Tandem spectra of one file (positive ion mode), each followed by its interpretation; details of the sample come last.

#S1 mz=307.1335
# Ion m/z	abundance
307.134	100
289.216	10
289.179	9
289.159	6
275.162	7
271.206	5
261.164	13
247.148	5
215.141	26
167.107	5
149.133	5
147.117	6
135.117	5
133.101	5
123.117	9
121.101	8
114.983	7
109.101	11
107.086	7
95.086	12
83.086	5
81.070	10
By mass alone: 123.117 C9H15+, 121.101 C9H13+, 109.101 C8H13+, 95.086 C7H11+, 81.070 C6H9+. It comes off at 18.7 min.

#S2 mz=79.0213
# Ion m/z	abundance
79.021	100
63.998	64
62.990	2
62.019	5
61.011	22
Losses from the precursor: H2O to 61.011. [M+H]+ of C2H6OS: Dimethyl sulfoxide, C[S+](C)[O-]. (p = 0.90). It comes off at 18.6 min.
Possible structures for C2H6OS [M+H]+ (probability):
  Dimethyl sulfoxide, C[S+](C)[O-], p=0.90
  none of these, p=0.10

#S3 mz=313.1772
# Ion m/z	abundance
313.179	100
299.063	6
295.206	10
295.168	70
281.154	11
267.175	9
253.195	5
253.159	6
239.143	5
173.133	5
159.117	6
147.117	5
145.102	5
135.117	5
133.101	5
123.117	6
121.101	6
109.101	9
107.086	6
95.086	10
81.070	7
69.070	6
Losses from the precursor: H2O to 295.168. Tentative composition C18H26NaO3+. This ion alone may not settle the call. (p = 0.53). It comes off at 18.6 min.

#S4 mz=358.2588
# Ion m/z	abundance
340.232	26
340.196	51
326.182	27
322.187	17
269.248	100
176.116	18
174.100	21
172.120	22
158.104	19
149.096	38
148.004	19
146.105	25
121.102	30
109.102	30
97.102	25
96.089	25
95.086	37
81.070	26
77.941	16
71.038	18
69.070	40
Tentative composition C19H36NO5+. (p = 0.73). It comes off at 18.7 min.

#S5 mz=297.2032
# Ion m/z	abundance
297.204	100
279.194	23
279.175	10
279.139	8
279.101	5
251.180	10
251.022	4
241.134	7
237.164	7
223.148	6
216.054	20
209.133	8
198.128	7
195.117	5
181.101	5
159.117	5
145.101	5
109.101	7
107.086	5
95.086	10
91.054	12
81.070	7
Losses from the precursor: H2O to 279.194. By mass alone: 95.086 C7H11+, 91.054 C7H7+, 81.070 C6H9+. It comes off at 18.6 min.

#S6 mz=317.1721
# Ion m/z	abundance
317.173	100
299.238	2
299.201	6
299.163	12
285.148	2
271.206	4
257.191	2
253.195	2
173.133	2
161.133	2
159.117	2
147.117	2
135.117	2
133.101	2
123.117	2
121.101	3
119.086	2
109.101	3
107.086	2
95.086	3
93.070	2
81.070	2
Losses from the precursor: H2O to 299.163. Tentative composition C17H26NaO4+. (p = 0.72). It comes off at 18.7 min.

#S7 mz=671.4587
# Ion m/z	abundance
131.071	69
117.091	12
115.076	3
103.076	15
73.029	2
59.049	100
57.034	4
Tentative composition C33H67O13+. This ion alone may not settle the call. (p = 0.65). It comes off at 18.6 min.

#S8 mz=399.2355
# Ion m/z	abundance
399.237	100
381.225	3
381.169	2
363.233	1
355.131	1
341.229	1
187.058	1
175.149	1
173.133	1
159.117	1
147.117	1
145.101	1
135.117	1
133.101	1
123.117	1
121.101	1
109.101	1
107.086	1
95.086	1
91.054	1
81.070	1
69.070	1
Losses from the precursor: H2O to 381.225. By mass alone: 121.101 C9H13+, 109.101 C8H13+, 107.086 C8H11+, 95.086 C7H11+, 81.070 C6H9+. It comes off at 18.6 min.

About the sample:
Acquired on: Q Exactive HF
Preparation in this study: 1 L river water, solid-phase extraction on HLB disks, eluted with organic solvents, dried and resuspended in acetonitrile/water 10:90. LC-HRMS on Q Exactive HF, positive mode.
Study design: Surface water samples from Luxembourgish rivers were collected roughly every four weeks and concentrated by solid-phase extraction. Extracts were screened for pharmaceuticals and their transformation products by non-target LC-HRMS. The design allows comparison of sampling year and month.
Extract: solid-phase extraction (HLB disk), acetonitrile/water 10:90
Setting: river, Luxembourg monitoring
Material: river surface water
Method: LC-HRMS Q Exactive HF, positive mode
Data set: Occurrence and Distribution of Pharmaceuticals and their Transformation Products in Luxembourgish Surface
